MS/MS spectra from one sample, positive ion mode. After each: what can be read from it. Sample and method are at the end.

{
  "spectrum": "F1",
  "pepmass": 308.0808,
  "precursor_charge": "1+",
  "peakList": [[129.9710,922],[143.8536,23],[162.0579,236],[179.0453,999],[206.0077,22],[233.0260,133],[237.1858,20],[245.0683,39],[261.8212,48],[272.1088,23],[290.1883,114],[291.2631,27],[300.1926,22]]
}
No confident match or formula. It comes off at 1402 s. Energy setting: 35.

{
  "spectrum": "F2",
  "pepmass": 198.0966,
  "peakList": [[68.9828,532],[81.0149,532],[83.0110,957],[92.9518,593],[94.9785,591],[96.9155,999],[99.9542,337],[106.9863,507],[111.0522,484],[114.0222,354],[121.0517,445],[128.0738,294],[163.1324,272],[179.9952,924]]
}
Not annotated. The spectrum may be mixed. It comes off at 1402 s. Energy setting: 35.

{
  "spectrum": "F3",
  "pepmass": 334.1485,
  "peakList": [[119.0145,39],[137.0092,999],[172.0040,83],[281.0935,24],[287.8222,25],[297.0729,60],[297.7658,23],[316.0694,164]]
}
[M+Na]+ of C13H21N5O4; best candidate, uncertain: Xanthinol, CN(CCO)CC(O)Cn1cnc2c1c(=O)n(C)c(=O)n2C. Estimated probability 0.56. The spectrum may be mixed. It comes off at 1419 s. Energy setting: 35.
Candidates for C13H21N5O4 [M+Na]+, with the chance of each: Xanthinol, CN(CCO)CC(O)Cn1cnc2c1c(=O)n(C)c(=O)n2C, p=0.56 | something else, p=0.44
Peak assignments: m/z 137.0092 C4HN4O2+ (loss of C9H20NNaO2)

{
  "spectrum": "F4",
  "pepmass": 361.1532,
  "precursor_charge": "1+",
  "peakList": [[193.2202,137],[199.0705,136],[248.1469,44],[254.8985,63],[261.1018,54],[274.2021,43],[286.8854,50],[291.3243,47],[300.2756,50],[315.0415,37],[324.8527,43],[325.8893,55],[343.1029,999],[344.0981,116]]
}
Ion formula probably C12H26NO11+. The selected precursor is its M+1 isotope peak. It comes off at 1439 s. Energy setting: 35.

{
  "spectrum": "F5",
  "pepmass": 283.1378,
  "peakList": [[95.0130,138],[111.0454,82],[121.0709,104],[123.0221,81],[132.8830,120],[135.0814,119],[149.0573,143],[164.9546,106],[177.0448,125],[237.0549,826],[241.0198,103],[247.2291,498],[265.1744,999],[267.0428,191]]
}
No confident match or formula. It comes off at 1441 s. Energy setting: 35.

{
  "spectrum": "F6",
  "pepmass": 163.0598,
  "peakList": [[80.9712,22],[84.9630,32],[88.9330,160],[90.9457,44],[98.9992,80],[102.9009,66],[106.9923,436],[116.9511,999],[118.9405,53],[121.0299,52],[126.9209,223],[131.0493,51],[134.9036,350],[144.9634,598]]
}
Ion formula probably C6H11O5+. This ion alone may not settle the call. Some main peaks are unassigned, so the spectrum may be mixed. It comes off at 1449 s. Energy setting: 35.

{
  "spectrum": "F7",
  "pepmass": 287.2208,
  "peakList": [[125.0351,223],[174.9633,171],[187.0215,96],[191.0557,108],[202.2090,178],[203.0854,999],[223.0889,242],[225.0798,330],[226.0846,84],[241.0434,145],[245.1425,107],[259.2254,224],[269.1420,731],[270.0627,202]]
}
Losses from the precursor: CO to 259.2254. It comes off at 1452 s. Energy setting: 35.

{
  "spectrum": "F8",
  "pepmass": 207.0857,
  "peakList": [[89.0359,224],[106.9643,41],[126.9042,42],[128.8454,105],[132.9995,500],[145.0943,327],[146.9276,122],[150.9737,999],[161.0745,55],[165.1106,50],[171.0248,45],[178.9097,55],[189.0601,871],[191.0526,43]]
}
Ion formula probably C8H15O6+. This scan alone may not settle the call. Some main peaks are unassigned, so the spectrum may be mixed. The spectrum may be mixed. It comes off at 1455 s. Energy setting: 35.

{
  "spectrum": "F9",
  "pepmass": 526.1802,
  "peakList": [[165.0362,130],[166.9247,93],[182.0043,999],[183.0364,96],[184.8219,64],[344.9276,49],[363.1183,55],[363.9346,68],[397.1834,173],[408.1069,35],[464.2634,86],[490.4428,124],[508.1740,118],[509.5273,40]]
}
Ranked ion formulas (unconfirmed): C28H33NO5PS+ 0.21. The spectrum may be mixed. It comes off at 1492 s. Energy setting: 35.

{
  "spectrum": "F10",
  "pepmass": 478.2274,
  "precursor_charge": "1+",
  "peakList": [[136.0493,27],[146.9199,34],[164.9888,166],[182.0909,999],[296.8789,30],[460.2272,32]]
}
Unknown. It comes off at 1494 s. Energy setting: 35.

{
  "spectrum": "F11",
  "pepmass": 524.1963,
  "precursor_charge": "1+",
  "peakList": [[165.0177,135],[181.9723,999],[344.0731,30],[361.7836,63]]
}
Ranked ion formulas (unconfirmed): C21H34NO14+ 0.66. The first would be C21H30O14 as [M+NH4]+. It comes off at 1496 s. Energy setting: 35.

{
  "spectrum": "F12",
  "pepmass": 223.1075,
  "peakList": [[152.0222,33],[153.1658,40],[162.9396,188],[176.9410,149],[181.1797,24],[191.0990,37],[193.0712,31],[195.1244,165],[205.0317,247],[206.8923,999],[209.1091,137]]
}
Ion formula probably C11H15N2O3+. This ion alone may not settle the call. Some main peaks are unassigned, so the spectrum may be mixed. It comes off at 1503 s. Energy setting: 35.

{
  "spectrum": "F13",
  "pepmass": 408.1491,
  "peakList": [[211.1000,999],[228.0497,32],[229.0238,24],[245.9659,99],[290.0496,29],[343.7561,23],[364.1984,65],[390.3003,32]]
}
Ranked ion formulas (unconfirmed): C16H26NO11+ 0.30. It comes off at 1513 s. Energy setting: 35.

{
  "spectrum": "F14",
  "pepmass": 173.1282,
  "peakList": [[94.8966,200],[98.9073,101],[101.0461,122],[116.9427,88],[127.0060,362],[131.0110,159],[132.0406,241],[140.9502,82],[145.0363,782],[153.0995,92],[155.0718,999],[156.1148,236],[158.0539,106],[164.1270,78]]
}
Ion formula probably C8H17N2O2+. Some main peaks are unassigned, so the spectrum may be mixed. It comes off at 1518 s. Energy setting: 35.

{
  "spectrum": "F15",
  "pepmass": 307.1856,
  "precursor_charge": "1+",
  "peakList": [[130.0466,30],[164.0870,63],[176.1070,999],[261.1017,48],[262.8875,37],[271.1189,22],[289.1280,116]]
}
Ranked ion formulas (unconfirmed): C13H27N2O6+ 0.09. It comes off at 1519 s. Energy setting: 35.

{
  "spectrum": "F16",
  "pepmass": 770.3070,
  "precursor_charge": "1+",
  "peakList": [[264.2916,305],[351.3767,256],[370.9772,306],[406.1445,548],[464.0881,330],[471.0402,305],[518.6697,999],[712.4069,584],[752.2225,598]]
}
Ion formula probably C32H52NO20+. This ion alone may not settle the call. Some main peaks are unassigned, so the spectrum may be mixed. It comes off at 1632 s. Energy setting: 35.

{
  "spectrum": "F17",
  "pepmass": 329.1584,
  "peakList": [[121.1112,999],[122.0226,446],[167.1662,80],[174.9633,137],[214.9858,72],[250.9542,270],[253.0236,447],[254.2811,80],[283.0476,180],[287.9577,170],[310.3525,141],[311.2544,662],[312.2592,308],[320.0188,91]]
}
Ion formula probably C16H25O7+. May be an in-source fragment. Some main peaks are unassigned, so the spectrum may be mixed. The spectrum may be mixed. It comes off at 1647 s. Energy setting: 35.

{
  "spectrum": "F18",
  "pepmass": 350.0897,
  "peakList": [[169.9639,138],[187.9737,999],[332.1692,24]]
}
Ranked ion formulas (unconfirmed): C16H17ClN3O4+ 0.61. The first would be C16H16ClN3O4 as [M+H]+. It comes off at 1659 s. Energy setting: 35.

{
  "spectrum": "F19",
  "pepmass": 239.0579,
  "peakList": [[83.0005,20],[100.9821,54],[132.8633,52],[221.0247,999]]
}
Ranked ion formulas (unconfirmed): C11H12ClN2O2+ 0.76. The first would be C11H11ClN2O2 as [M+H]+. It comes off at 1661 s. Energy setting: 35.

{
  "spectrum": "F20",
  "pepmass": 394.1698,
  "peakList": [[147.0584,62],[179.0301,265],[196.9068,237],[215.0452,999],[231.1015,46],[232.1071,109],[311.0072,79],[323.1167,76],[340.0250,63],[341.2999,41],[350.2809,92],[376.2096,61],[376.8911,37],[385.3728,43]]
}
Ion formula probably C14H29NNaO10+. This ion alone may not settle the call. It comes off at 1669 s. Energy setting: 35.

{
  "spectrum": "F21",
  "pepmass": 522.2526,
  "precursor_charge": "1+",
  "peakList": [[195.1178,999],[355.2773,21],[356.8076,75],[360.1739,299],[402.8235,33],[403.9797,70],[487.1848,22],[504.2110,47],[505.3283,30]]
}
Ranked ion formulas (unconfirmed): C27H42NO5P2+ 0.16. It comes off at 1734 s. Energy setting: 35.

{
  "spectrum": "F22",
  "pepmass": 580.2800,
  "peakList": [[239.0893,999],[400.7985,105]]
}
Not annotated. It comes off at 1744 s. Energy setting: 35.

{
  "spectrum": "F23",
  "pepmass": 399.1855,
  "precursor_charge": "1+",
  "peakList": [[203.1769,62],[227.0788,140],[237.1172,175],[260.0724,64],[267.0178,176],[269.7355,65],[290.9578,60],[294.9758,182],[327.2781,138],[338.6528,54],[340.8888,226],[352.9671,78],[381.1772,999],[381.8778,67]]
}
Ranked ion formulas (unconfirmed): C16H31O11+ 0.36. It comes off at 1751 s. Energy setting: 35.

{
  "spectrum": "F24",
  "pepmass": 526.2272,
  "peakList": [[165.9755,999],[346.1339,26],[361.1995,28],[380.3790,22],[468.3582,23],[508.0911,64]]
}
Unknown. The spectrum may be mixed. It comes off at 1781 s. Energy setting: 35.

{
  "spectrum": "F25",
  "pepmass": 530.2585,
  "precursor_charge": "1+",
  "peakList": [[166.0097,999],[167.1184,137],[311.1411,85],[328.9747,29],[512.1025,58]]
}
Not annotated. It comes off at 1785 s. Energy setting: 35.

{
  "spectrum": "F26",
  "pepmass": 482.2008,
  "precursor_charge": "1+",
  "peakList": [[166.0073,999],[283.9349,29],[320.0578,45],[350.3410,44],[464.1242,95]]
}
Not annotated. It comes off at 1799 s. Energy setting: 35.

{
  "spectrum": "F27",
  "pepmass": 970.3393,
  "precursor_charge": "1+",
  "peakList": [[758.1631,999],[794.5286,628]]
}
Ion C40H60NO26+, likely [2M+NH4]+ of C20H28O13; structure open. Likely class: Organooxygen compounds. This ion alone may not settle the call. Estimated probability 0.91. It comes off at 1885 s. Energy setting: 35.
Peak assignments: m/z 758.1631 C27H36NO24+

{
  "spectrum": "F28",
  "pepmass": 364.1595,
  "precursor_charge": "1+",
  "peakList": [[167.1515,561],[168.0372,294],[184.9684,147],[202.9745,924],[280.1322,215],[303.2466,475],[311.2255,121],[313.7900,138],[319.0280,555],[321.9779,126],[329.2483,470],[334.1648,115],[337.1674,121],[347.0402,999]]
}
Unassigned. It comes off at 1887 s. Energy setting: 35.

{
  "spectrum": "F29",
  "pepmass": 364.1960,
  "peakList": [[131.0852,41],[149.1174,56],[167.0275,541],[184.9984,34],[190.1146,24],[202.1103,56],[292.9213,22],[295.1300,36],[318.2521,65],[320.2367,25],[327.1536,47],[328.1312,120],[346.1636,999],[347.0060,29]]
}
Ion formula probably C16H30NO8+. This ion alone may not settle the call. Estimated probability 0.55. The spectrum may be mixed. It comes off at 1892 s. Energy setting: 35.
Peak assignments: m/z 346.1636 C16H26O8+• | m/z 149.1174 C7H17O3+ | m/z 131.0852 C10H11+

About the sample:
Listed for the study as a whole: Petroselinum crispum, blank sample
Mass spectrometer: LTQ-FT (Thermo Fisher Scientific)
Run details: treatment: greenhouse grown, 34S labeled; cultivar: Paramount; organism: Petroselinum crispum
Dataset: LC-MS analysis of parsley
Accession: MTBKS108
